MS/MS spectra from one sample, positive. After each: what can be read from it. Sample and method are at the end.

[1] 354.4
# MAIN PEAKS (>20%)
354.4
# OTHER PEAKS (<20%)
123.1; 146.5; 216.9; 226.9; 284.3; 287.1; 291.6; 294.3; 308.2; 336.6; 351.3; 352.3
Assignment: Tentative composition C23H48NO+. The call may need more than this one scan. It comes off at 714 s.

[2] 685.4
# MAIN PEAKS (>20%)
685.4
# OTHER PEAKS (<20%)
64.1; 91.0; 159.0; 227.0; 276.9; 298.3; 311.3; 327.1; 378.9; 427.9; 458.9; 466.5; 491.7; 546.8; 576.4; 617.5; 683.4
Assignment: Tentative composition C42H63NaO4P+. This ion alone may not settle the call. It comes off at 719 s.

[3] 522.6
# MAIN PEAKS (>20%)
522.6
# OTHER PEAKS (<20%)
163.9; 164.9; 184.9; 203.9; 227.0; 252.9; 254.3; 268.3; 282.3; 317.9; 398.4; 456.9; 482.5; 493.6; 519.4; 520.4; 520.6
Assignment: Tentative composition C36H76N+. A better scan would help confirm this. It comes off at 718 s.

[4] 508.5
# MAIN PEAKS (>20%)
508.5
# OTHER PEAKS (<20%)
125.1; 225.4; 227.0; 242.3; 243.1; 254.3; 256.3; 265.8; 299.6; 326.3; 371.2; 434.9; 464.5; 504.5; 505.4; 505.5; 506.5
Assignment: Tentative composition C34H70NO+. A better scan would help confirm this. It comes off at 715 s.

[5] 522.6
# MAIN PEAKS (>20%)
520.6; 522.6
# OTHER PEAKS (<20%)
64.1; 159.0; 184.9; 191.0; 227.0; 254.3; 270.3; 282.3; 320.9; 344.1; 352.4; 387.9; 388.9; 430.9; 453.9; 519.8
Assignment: Tentative composition C36H76N+. A better scan would help confirm this. It comes off at 750 s.

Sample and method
Source: Cyanobacteria
MS platform: maXis
Preparation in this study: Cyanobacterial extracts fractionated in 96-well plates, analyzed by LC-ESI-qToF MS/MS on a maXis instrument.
Sample metadata: method: LC-ESI-qToF MS/MS, maXis
Project: Cyanobacteria
